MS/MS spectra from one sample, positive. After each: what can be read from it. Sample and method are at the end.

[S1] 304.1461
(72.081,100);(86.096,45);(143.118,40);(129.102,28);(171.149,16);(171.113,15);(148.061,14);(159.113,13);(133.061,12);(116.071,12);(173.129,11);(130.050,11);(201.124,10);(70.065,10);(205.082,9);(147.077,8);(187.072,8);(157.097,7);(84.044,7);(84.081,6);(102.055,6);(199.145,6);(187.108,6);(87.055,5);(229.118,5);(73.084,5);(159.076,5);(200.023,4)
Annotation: Fragments with one fitting formula: 116.071 C5H10NO2+, 102.055 C4H8NO2+, 86.096 C5H12N+, 84.081 C5H10N+, 84.044 C4H6NO+, 72.081 C4H10N+, 70.065 C4H8N+. Commonly read as 86.096 (leucine or isoleucine immonium), though other structures fit. tR 0.4 min.

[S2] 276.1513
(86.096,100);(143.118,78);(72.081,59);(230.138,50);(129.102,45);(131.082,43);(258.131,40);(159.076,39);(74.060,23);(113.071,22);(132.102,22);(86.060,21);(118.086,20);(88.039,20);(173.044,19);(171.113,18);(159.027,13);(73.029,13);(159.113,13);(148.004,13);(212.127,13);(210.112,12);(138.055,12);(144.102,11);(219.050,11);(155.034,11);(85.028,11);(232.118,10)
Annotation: Fragments with one fitting formula: 118.086 C5H12NO2+, 86.096 C5H12N+, 74.060 C3H8NO+, 73.029 C3H5O2+, 72.081 C4H10N+. Commonly read as 86.096 (leucine or isoleucine immonium), though other structures fit. tR 0.5 min.

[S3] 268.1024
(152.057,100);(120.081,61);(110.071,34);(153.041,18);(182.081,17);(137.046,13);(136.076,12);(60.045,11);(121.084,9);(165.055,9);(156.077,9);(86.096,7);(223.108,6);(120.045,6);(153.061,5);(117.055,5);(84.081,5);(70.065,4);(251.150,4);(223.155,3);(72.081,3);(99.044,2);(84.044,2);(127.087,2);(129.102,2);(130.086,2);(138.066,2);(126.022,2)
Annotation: Likely formula C10H13N5O4 ([M+H]+, ion C10H14N5O4+). A better scan would help confirm this. (p = 0.80). tR 0.5 min.
Fragment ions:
60.045 C2H6NO+
70.065 C4H8N+ (loss of C6H6N4O4)
84.081 C5H10N+ (loss of C5H4N4O4)
110.071 C5H8N3+ (loss of C5H6N2O4)
117.055 C5H9O3+ (loss of C5H5N5O)
120.045 C7H6NO+ (loss of C3H8N4O3)
120.081 C8H10N+ (loss of C2H4N4O4)
136.076 C8H10NO+ (loss of C2H4N4O3)
137.046 C5H5N4O+ (loss of C5H9NO3)
152.057 C5H6N5O+ (loss of C5H8O3)
153.041 C5H5N4O2+ (loss of C5H9NO2)
156.077 C6H10N3O2+ (loss of C4H4N2O2)
Ranked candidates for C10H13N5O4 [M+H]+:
2'-Deoxyguanosine, N=c1nc(O)c2ncn(C3CC(O)C(CO)O3)c2[nH]1: 25%
something else: 75%

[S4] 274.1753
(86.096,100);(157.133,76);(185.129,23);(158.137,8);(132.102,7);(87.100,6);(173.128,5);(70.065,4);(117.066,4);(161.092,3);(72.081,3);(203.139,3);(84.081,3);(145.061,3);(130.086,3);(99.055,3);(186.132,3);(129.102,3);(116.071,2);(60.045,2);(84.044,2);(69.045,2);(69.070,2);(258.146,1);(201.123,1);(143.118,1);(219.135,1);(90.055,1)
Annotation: Likely formula C12H23N3O4 ([M+H]+, ion C12H24N3O4+). Likely class: Polypeptides. (p = 0.97). tR 0.6 min.
Fragment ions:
70.065 C4H8N+
86.096 C5H12N+ (loss of C7H12N2O4)
132.102 C6H14NO2+ (loss of C6H10N2O2)
157.133 C8H17N2O+ (loss of C4H7NO3)
173.128 C8H17N2O2+ (loss of C4H7NO2)
185.129 C9H17N2O2+ (loss of C3H7NO2)
Ranked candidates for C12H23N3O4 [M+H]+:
Ile-Ala-Ala, CCC(C)C(N)C(=O)NC(C)C(=O)NC(C)C(=O)O: 13%
Leu-Ala-Ala, CC(C)CC(N)C(=O)NC(C)C(=O)NC(C)C(=O)O: 7%
Ala-Ile-Ala, CCC(C)C(NC(=O)C(C)N)C(=O)NC(C)C(=O)O: 5%
Ala-Leu-Ala, CC(C)CC(NC(=O)C(C)N)C(=O)NC(C)C(=O)O: 3%
something else: 72%

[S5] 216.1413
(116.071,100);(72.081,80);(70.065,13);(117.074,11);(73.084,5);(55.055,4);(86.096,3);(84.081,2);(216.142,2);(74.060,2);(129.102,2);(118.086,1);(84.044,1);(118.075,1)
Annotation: Tentatively Valylproline, CC(C)C(N)C(=O)N1CCCC1C(=O)O or a related isomer (C10H18N2O3, [M+H]+). Likely class: Carboxylic acids and derivatives. What was isolated is the M+1 isotope of that ion. (p = 0.70). tR 0.7 min.

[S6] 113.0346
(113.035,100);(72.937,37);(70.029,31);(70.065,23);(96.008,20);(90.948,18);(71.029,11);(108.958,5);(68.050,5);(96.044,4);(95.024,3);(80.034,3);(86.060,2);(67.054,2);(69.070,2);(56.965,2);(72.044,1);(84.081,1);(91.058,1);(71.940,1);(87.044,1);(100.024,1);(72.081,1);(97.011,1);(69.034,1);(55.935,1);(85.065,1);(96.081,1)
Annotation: Likely Uracil, O=c1cc[nH]c(=O)[nH]1 (C4H4N2O2, [M+H]+). tR 0.8 min.

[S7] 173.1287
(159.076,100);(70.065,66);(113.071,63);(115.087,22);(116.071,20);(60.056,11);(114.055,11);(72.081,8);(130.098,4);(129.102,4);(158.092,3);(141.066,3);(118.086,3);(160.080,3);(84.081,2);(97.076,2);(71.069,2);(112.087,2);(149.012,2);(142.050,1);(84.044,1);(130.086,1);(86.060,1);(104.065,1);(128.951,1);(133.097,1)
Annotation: Best ion formula, uncertain: C8H17N2O2+. A better scan would help confirm this. (p = 0.86). tR 0.8 min.
Fragment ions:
70.065 C4H8N+ (loss of C4H9NO2)
72.081 C4H10N+ (loss of C4H7NO2)
113.071 C5H9N2O+ (loss of C3H8O)
114.055 C5H8NO2+ (loss of C3H9N)
115.087 C5H11N2O+ (loss of C3H6O)
116.071 C5H10NO2+ (loss of C3H7N)
129.102 C6H13N2O+ (loss of C2H4O)

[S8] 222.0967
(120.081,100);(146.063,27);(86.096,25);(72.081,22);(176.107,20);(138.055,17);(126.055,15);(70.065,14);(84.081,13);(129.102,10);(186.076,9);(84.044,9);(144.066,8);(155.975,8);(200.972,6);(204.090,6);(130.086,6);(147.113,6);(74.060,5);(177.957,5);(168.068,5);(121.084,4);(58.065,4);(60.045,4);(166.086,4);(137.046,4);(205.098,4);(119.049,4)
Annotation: The ion is C8H16NO6+. tR 0.9 min.

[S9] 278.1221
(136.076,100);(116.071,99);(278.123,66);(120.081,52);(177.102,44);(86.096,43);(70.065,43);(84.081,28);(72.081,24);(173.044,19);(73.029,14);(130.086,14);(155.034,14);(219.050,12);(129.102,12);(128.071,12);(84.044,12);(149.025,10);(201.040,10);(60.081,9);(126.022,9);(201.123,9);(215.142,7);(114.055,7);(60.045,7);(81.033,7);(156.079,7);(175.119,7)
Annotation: Best ion formula, uncertain: C11H20NO7+. (p = 0.86). tR 0.9 min.
Fragment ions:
60.045 C2H6NO+
60.081 C3H10N+
70.065 C4H8N+
72.081 C4H10N+
73.029 C3H5O2+
81.033 C5H5O+ (loss of C6H15NO6)
84.044 C4H6NO+ (loss of C7H14O6)
84.081 C5H10N+ (loss of C6H10O7)
86.096 C5H12N+ (loss of C6H8O7)
114.055 C5H8NO2+ (loss of C6H12O5)
116.071 C5H10NO2+ (loss of C6H10O5)
120.081 C8H10N+ (loss of C3H10O7)
128.071 C6H10NO2+ (loss of C5H10O5)
130.086 C6H12NO2+ (loss of C5H8O5)
136.076 C8H10NO+ (loss of C3H10O6)
173.044 C7H9O5+ (loss of C4H11NO2)
201.040 C8H9O6+ (loss of C3H11NO)
219.050 C8H11O7+ (loss of C3H9N)
278.123 C11H20NO7+ precursor

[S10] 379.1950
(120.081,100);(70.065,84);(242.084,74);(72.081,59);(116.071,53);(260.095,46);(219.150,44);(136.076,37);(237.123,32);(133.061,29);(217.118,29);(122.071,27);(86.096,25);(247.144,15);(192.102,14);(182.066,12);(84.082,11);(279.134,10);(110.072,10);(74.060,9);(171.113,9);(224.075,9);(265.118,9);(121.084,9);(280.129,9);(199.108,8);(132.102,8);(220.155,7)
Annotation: Tentatively Val-Phe-Asn, CC(C)C(N)C(=O)NC(Cc1ccccc1)C(=O)NC(CC(N)=O)C(=O)O or a related isomer (C18H26N4O5, [M+H]+). Likely class: Polypeptides. (p = 0.52). tR 1.0 min.
Fragment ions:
70.065 C4H8N+
72.081 C4H10N+
74.060 C3H8NO+
84.082 C5H10N+
86.096 C5H12N+
110.072 C5H8N3+
116.071 C5H10NO2+
120.081 C8H10N+
122.071 C6H8N3+
132.102 C6H14NO2+
133.061 C4H9N2O3+
136.076 C8H10NO+
171.113 C8H15N2O2+
192.102 C11H14NO2+ (loss of C7H13N3O3)
199.108 C9H15N2O3+ (loss of C9H12N2O2)
217.118 C9H17N2O4+ (loss of C9H10N2O)
219.150 C13H19N2O+ (loss of C5H8N2O4)
237.123 C12H17N2O3+ (loss of C6H10N2O2)
247.144 C14H19N2O2+ (loss of C4H8N2O3)
265.118 C13H17N2O4+ (loss of C5H10N2O)
279.134 C14H19N2O4+ (loss of C4H8N2O)
280.129 C13H18N3O4+ (loss of C5H9NO)
Ranked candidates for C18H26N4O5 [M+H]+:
Val-Phe-Asn, CC(C)C(N)C(=O)NC(Cc1ccccc1)C(=O)NC(CC(N)=O)C(=O)O: 41%
Phe-Val-Asn, CC(C)C(NC(=O)C(N)Cc1ccccc1)C(=O)NC(CC(N)=O)C(=O)O: 11%
something else: 48%

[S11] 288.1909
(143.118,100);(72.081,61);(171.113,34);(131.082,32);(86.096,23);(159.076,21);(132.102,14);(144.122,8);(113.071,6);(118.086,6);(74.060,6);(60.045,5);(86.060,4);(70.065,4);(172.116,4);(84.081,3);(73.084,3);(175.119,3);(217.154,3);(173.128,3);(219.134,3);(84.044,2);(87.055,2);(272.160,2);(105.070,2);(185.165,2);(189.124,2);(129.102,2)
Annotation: Tentatively Ala-Val-Val, CC(N)C(=O)NC(C(=O)NC(C(=O)O)C(C)C)C(C)C or a related isomer (C13H25N3O4, [M+H]+). (p = 0.61). tR 1.0 min.
Fragment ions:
60.045 C2H6NO+
72.081 C4H10N+
74.060 C3H8NO+
86.060 C4H8NO+
86.096 C5H12N+
113.071 C5H9N2O+ (loss of C8H17NO3)
118.086 C5H12NO2+ (loss of C8H14N2O2)
131.082 C5H11N2O2+ (loss of C8H15NO2)
132.102 C6H14NO2+ (loss of C7H12N2O2)
143.118 C7H15N2O+ (loss of C6H11NO3)
159.076 C6H11N2O3+ (loss of C7H15NO)
171.113 C8H15N2O2+ (loss of C5H11NO2)
Ranked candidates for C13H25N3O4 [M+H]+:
Ala-Val-Val, CC(N)C(=O)NC(C(=O)NC(C(=O)O)C(C)C)C(C)C: 61%
something else: 39%

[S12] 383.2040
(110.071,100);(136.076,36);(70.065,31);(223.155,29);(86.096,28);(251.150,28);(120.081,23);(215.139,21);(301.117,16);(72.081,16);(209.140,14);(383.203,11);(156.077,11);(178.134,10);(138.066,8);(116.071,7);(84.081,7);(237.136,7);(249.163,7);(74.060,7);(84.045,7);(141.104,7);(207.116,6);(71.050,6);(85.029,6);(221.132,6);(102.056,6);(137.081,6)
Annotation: Fragments with one fitting formula: 120.081 C8H10N+, 116.071 C5H10NO2+, 102.056 C4H8NO2+, 86.096 C5H12N+, 85.029 C4H5O2+, 84.081 C5H10N+, 84.045 C4H6NO+, 74.060 C3H8NO+, 72.081 C4H10N+, 71.050 C4H7O+, 70.065 C4H8N+. Commonly read as 120.081 (phenylalanine immonium), 86.096 (leucine or isoleucine immonium), 70.065 (proline immonium), though other structures fit. tR 1.0 min.

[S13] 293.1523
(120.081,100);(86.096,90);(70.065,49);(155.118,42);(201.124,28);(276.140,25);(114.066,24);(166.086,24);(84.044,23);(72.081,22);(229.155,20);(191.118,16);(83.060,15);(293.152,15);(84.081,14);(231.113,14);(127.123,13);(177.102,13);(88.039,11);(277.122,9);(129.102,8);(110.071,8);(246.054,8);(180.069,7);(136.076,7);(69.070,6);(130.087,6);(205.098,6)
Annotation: Fragments with one fitting formula: 127.123 C7H15N2+, 120.081 C8H10N+, 88.039 C3H6NO2+, 86.096 C5H12N+, 84.081 C5H10N+, 84.044 C4H6NO+, 83.060 C4H7N2+, 72.081 C4H10N+, 70.065 C4H8N+, 69.070 C5H9+. Commonly read as 120.081 (phenylalanine immonium), 86.096 (leucine or isoleucine immonium), 84.044 (glutamate or glutamine fragment), though other structures fit. Ranked ion formulas (unconfirmed): C12H25N2O4S+ (91% of fragment height). tR 1.1 min.

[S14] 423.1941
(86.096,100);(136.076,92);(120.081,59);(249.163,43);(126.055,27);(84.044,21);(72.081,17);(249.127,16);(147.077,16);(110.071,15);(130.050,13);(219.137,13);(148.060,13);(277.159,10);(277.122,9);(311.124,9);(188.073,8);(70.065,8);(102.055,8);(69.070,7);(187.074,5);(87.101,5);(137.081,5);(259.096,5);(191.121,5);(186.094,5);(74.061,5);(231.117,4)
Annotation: Fragments with one fitting formula: 130.050 C5H8NO3+, 120.081 C8H10N+, 102.055 C4H8NO2+, 86.096 C5H12N+, 84.044 C4H6NO+, 72.081 C4H10N+, 70.065 C4H8N+, 69.070 C5H9+. Commonly read as 120.081 (phenylalanine immonium), 86.096 (leucine or isoleucine immonium), 84.044 (glutamate or glutamine fragment), though other structures fit. Ranked ion formulas (unconfirmed): C21H31N2O5S+ (100% of fragment height). tR 1.1 min.

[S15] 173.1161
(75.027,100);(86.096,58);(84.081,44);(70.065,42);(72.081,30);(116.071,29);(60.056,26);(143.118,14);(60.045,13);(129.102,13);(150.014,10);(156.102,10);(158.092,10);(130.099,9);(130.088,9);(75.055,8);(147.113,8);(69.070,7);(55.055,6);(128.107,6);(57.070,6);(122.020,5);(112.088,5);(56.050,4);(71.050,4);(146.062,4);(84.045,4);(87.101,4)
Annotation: Fragments with one fitting formula: 116.071 C5H10NO2+, 69.070 C5H9+, 57.070 C4H9+, 55.055 C4H7+. tR 1.2 min.

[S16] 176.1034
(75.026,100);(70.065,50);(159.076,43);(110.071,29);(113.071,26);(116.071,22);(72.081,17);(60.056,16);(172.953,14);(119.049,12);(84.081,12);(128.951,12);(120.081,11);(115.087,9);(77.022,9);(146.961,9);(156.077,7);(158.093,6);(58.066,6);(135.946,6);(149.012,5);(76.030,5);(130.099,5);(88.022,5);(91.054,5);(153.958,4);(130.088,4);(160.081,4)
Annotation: Likely Citrulline, NC(=O)NCCCC(N)C(=O)O (C6H13N3O3, [M+H]+). Likely class: Carboxylic acids and derivatives. (p = 0.84). tR 1.2 min.
Fragment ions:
58.066 C3H8N+ (loss of C3H6N2O3)
70.065 C4H8N+ (loss of C2H6N2O3)
72.081 C4H10N+ (loss of C2H4N2O3)
84.081 C5H10N+ (loss of CH4N2O3)
110.071 C5H8N3+ (loss of CH6O3)
113.071 C5H9N2O+ (loss of CH5NO2)
115.087 C5H11N2O+ (loss of CH3NO2)
116.071 C5H10NO2+ from *CCCC(N)C(=O)O
158.093 C6H12N3O2+ (loss of H2O)
159.076 C6H11N2O3+ (loss of NH3)
Ranked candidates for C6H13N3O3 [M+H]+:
Citrulline, NC(=O)NCCCC(N)C(=O)O: 84%
something else: 16%

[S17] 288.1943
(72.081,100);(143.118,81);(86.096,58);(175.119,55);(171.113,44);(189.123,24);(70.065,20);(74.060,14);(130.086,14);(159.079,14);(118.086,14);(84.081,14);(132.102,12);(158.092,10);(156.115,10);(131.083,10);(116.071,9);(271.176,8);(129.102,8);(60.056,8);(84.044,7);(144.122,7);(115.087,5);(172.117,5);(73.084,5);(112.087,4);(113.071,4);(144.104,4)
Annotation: Fragments with one fitting formula: 118.086 C5H12NO2+, 116.071 C5H10NO2+, 115.087 C5H11N2O+, 86.096 C5H12N+, 84.081 C5H10N+, 84.044 C4H6NO+, 74.060 C3H8NO+, 72.081 C4H10N+, 70.065 C4H8N+. Commonly read as 86.096 (leucine or isoleucine immonium), 70.065 (proline immonium), though other structures fit. tR 1.3 min.

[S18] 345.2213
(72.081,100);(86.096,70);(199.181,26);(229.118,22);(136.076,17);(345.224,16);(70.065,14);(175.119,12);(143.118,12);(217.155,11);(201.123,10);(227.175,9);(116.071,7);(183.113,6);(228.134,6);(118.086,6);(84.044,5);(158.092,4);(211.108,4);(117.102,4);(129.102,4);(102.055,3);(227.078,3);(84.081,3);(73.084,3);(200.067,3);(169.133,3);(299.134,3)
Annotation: Fragments with one fitting formula: 118.086 C5H12NO2+, 116.071 C5H10NO2+, 86.096 C5H12N+, 84.044 C4H6NO+, 72.081 C4H10N+, 70.065 C4H8N+. Commonly read as 86.096 (leucine or isoleucine immonium), though other structures fit. tR 1.3 min.

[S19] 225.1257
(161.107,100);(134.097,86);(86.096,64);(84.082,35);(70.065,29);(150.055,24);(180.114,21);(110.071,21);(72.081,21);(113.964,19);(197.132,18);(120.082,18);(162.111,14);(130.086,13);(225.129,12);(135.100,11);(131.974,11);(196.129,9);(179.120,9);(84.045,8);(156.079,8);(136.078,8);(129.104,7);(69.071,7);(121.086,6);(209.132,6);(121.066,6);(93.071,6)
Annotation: Losses from the precursor: CO to 197.132. Fragments with one fitting formula: 93.071 C7H9+, 86.096 C5H12N+, 84.082 C5H10N+, 84.045 C4H6NO+, 72.081 C4H10N+, 69.071 C5H9+. Commonly read as 86.096 (leucine or isoleucine immonium), 84.082 (lysine or pipecolate immonium), though other structures fit. tR 1.4 min.

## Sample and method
Species: Mus musculus
Instrument: Q-Exactive
Preparation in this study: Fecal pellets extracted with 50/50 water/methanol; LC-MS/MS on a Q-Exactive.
Sample: treatment: intermittent hypoxia (IHH); time: collection 13; genotype: LDLR knockout; dose: 8 weeks; cage: 2; latitude and longitude as deposited: 32.84 N, 117.26 W; setting: In chamber; material: feces; medium: high-fat diet; extract: 50/50 water/methanol
Data set: Mouse Fecal Metabolites
